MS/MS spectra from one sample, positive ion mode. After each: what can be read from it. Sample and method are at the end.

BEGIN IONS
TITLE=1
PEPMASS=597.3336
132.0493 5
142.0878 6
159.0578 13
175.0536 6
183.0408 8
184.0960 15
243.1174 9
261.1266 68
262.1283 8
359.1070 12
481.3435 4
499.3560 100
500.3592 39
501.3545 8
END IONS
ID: [M+H]+ of C27H53N2O8PS; a weak lead is hexadecanoyl-4'-phosphopantetheine, CCCCCCCCCCCCCCCC(=O)SCCNC(=O)CCNC(=O)C(O)C(C)(C)COP(=O)(O)O or something close to it. RT 7.9 min.
Assigned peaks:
  184.0960 C9H14NO3+
  499.3560 C27H51N2O4S+ (H3PO4 lost)
Possible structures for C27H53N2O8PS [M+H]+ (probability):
  hexadecanoyl-4'-phosphopantetheine, CCCCCCCCCCCCCCCC(=O)SCCNC(=O)CCNC(=O)C(O)C(C)(C)COP(=O)(O)O, p=0.64
  not listed, p=0.36

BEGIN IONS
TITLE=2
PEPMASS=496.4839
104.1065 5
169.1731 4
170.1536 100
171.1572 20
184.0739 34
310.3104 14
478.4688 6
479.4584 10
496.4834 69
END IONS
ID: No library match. No formula scored well. Small ions: 170.1536 C10H20NO+, 104.1065 C5H14NO+. RT 8.0 min.

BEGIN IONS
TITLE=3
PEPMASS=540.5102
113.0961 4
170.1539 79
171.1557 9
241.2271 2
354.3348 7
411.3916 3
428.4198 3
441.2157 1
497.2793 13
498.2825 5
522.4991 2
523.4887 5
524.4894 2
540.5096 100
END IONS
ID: Tentative composition C32H66N3O3+. RT 8.2 min.
Assigned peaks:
  113.0961 C7H13O+
  170.1539 C10H20NO+
  428.4198 C25H54N3O2+
  540.5096 C32H66N3O3+ precursor

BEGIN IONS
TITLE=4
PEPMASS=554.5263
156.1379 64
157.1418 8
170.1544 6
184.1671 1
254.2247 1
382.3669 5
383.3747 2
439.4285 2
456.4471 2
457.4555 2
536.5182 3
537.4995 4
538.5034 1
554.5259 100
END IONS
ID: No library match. Tentative formulas, best first: C33H68N3O3+ (58% of fragment height). The first would be C33H67N3O3 as [M+H]+. If C33H68N3O3+: fragments: 537.4995 C33H65N2O3+, 382.3669 C24H48NO2+, 170.1544 C10H20NO+, 156.1379 C9H18NO+. RT 8.6 min.

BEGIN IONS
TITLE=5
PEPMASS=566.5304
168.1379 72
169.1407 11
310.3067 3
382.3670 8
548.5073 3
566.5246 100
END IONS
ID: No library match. Tentative formulas, best first: C39H68NO+ (47% of fragment height). The first would be C39H67NO as [M+H]+. Small ions: 168.1379 C10H18NO+. RT 8.7 min.

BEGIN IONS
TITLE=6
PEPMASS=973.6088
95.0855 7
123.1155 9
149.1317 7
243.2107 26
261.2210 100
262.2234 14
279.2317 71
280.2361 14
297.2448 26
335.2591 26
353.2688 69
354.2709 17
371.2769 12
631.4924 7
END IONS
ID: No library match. No formula scored well. Small ions: 95.0855 C7H11+. RT 8.8 min.

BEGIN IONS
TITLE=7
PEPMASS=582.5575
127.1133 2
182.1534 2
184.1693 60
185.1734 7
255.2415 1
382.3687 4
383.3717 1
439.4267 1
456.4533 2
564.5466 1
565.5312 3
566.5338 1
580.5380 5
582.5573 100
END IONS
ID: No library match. Tentative formulas, best first: C35H72N3O3+ (68% of fragment height). The first would be C35H71N3O3 as [M+H]+. If C35H72N3O3+: peaks explained: 565.5312 C35H69N2O3+, 382.3687 C24H48NO2+, 184.1693 C11H22NO+. RT 9.2 min.

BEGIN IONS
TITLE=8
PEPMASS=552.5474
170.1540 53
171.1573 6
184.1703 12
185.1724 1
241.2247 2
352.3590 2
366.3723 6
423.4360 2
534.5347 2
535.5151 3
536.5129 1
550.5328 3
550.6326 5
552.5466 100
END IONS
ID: C34H70N3O2+; most likely C34H69N3O2 as [M+H]+. No structure assigned. Class: Fatty Acyls. This scan alone may not settle the call. RT 9.4 min.
Assigned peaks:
  170.1540 C10H20NO+
  184.1703 C11H22NO+
  366.3723 C24H48NO+
  552.5466 C34H70N3O2+ precursor

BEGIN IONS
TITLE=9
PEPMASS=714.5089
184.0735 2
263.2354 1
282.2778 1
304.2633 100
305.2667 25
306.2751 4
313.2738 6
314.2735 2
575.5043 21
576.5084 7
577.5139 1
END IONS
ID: C39H73NO8P+; most likely C39H72NO8P as [M+H]+. No structure assigned. Class: Glycerophospholipids. RT 9.8 min.
Assigned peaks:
  304.2633 C20H34NO+
  313.2738 C19H37O3+
  575.5043 C37H67O4+
Possible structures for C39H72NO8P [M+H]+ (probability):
  CCC=CCC=CCC=CCCCCCCCC(=O)NCCOP(=O)(O)OCC(O)COC(=O)CCCCCCCCCCCCCCC, p=0.30
  CCC=CCC=CCC=CCCCCCCCC(=O)NCCOP(=O)(O)OCC(COCCCCCCCCCCCCCC)OC(C)=O, p=0.06
  CCCCCC=CCC=CCC=CCCCCC(=O)NCCOP(=O)(O)OCC(COCCCCCCCCCCC(C)C)OC(=O)CC, p=0.05
  not listed, p=0.59

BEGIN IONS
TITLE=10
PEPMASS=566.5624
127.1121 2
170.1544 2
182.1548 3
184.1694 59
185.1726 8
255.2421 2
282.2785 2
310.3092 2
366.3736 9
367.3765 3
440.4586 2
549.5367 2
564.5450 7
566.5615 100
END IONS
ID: C35H72N3O2+; most likely C35H71N3O2 as [M+H]+. No structure assigned. Class: Fatty Acyls. RT 9.9 min.
Assigned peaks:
  182.1548 C11H20NO+
  184.1694 C11H22NO+
  255.2421 C15H31N2O+
  366.3736 C24H48NO+
  566.5615 C35H72N3O2+ precursor
Possible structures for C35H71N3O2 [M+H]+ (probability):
  CCCCCCCCCCCCCCCCCCCC(=O)NCCCCNCCCNC(=O)CCCCCCC (in silico), p=0.14
  not listed, p=0.86

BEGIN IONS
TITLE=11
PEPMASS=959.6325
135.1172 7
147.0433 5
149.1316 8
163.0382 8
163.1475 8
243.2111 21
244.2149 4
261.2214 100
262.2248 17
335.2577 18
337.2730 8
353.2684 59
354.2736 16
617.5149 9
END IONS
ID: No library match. No formula scored well. Small ions: 163.1475 C12H19+, 135.1172 C10H15+. RT 10.0 min.

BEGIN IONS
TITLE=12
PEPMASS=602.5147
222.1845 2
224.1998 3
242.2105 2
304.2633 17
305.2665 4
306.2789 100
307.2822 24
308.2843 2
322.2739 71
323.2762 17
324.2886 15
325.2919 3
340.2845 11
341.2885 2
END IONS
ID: Likely the lipid Cer 36:2;O3 (C36H69NO4, [M+Na]+). Another ion of the same compound would help confirm this. RT 10.6 min.
Assigned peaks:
  304.2633 C20H34NO+
  306.2789 C20H36NO+
  322.2739 C20H36NO2+
  324.2886 C20H38NO2+
  340.2845 C20H38NO3+

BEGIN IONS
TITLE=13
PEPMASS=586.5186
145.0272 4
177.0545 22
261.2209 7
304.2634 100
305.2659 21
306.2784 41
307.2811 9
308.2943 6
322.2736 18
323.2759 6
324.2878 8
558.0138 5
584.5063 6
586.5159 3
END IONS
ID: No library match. Tentative formulas, best first: C38H68NO3+ (58% of fragment height). The first would be C38H67NO3 as [M+H]+. If C38H68NO3+: fragment formulas: 322.2736 C20H36NO2+, 308.2943 C20H38NO+, 306.2784 C20H36NO+, 304.2634 C20H34NO+, 261.2209 C18H29O+, 177.0545 C10H9O3+. RT 10.6 min.

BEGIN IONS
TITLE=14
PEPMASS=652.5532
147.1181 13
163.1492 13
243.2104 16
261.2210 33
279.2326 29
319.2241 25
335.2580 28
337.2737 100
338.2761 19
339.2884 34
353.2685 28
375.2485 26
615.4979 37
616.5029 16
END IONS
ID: Tentative composition C39H74NO6+. RT 10.8 min.
Assigned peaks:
  243.2104 C18H27+
  261.2210 C18H29O+
  279.2326 C18H31O2+
  335.2580 C21H35O3+
  337.2737 C21H37O3+
  339.2884 C21H39O3+
  353.2685 C21H37O4+

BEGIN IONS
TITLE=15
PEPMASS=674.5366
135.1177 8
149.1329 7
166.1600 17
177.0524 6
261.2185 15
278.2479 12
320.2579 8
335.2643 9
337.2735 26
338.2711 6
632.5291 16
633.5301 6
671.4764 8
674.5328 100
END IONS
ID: Ion formula C41H72NO6+; adduct and structure open. RT 10.8 min.

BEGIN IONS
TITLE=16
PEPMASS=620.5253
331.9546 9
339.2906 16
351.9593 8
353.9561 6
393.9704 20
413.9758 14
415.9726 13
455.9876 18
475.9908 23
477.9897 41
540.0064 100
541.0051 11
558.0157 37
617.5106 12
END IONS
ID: Tentative composition C38H70NO5+. Much of the strong signal is not assigned to this ion. RT 10.8 min.

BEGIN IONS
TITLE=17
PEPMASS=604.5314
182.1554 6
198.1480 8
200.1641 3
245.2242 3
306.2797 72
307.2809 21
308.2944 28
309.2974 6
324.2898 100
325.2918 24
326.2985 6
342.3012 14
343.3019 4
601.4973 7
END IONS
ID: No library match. Tentative formulas, best first: C38H70NO4+ (50% of fragment height). The first would be C38H66O4 as [M+NH4]+. If C38H70NO4+: fragments: 342.3012 C20H40NO3+, 324.2898 C20H38NO2+, 308.2944 C20H38NO+, 306.2797 C20H36NO+, 198.1480 C11H20NO2+. RT 10.9 min.

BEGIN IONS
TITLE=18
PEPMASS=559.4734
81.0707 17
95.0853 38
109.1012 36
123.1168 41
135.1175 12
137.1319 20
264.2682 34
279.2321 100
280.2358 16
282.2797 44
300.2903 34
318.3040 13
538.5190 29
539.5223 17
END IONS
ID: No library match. No formula scored well. Small ions: 137.1319 C10H17+, 123.1168 C9H15+, 109.1012 C8H13+, 95.0853 C7H11+. RT 11.0 min.

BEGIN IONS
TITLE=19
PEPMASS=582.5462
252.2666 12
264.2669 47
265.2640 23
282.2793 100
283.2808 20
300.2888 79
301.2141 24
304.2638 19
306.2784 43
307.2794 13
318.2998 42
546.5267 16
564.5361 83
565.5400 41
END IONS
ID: Tentative composition C36H72NO4+. This scan alone may not settle the call. RT 11.0 min.
Assigned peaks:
  282.2793 C18H36NO+
  300.2888 C18H38NO2+
  304.2638 C20H34NO+
  306.2784 C20H36NO+
  318.2998 C18H40NO3+
  564.5361 C36H70NO3+ (H2O lost)

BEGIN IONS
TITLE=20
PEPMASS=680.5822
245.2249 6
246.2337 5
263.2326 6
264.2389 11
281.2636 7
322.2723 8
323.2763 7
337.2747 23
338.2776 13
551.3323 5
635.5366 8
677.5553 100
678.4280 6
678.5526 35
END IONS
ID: Tentative composition C41H78NO6+. This scan alone may not settle the call. RT 11.1 min.

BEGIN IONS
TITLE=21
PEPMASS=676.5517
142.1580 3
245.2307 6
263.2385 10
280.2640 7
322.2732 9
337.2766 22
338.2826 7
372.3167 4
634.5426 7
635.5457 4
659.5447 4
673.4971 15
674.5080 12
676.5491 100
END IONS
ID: Ion formula C41H74NO6+; adduct and structure open. Another ion of the same compound would help confirm this. RT 11.1 min.

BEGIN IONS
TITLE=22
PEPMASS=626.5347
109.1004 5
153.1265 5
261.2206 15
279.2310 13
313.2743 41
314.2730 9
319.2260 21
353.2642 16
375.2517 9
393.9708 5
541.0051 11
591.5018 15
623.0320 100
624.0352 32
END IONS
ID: Tentative composition C37H72NO6+. Another ion of the same compound would help confirm this. Much of the strong signal is not assigned to this ion. RT 11.1 min.

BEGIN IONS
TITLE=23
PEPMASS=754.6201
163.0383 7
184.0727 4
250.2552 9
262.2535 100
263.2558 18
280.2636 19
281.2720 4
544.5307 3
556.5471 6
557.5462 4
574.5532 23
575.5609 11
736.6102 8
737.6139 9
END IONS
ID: Tentatively the lipid HexCer 38:2;O2 (C44H83NO8, [M+H]+). RT 11.3 min.
Assigned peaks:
  163.0383 C9H7O3+
  262.2535 C18H32N+
  280.2636 C18H34NO+
  736.6102 C44H82NO7+ (H2O lost)

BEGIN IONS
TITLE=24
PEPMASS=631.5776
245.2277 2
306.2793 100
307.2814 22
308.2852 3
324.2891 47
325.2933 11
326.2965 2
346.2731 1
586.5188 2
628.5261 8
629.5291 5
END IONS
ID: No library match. Tentative formulas, best first: C40H75N2O3+ (56% of fragment height). The first would be C40H74N2O3 as [M+H]+. If C40H75N2O3+: fragments: 324.2891 C20H38NO2+, 306.2793 C20H36NO+. RT 11.3 min.

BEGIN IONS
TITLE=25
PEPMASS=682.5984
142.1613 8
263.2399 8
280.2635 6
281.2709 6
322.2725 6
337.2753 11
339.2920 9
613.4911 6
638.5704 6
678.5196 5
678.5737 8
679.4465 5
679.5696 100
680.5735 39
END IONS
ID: Tentative composition C41H80NO6+. RT 11.5 min.

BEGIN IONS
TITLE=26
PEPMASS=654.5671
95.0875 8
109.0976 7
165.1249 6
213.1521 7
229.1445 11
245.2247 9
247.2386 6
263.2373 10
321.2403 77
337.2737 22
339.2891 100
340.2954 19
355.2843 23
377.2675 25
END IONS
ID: Tentative composition C39H76NO6+. RT 11.5 min.
Assigned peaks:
  263.2373 C18H31O+
  337.2737 C21H37O3+
  339.2891 C21H39O3+
  355.2843 C21H39O4+

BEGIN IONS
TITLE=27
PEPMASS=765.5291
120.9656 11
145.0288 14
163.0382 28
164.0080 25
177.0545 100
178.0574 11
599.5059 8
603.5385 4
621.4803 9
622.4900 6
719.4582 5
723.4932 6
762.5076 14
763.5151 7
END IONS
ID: [M+H]+ of C47H72O8; a weak lead is COc1cc(C=CC(=O)OCCCCCCCCCCCCCCCCCCCCCCCCCCCCOC(=O)C=Cc2ccc(O)c(O)c2)ccc1O or something close to it. Class: Cinnamic acids and derivatives. RT 11.6 min.
Assigned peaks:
  145.0288 C9H5O2+
  163.0382 C9H7O3+
  177.0545 C10H9O3+
Possible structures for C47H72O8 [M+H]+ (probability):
  COc1cc(C=CC(=O)OCCCCCCCCCCCCCCCCCCCCCCCCCCCCOC(=O)C=Cc2ccc(O)c(O)c2)ccc1O, p=0.21
  COc1ccc(C=CC(=O)OCCCCCCCCCCCCCCCCCCCCCCCCCCCCOC(=O)C=Cc2ccc(O)c(O)c2)cc1O (in silico), p=0.05
  not listed, p=0.74

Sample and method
Source given for the study: food metagenome
Acquired on: maXis
This injection: method: C18 reverse phase UHPLC, ESI positive, Bruker maXis impact HD; setting: solid material, frozen; extract: ethanol-water (19:1); material: Oats_raw; food category: food_source_plant
Data set: GFOP - Food - Beverage - Data set 1
MassIVE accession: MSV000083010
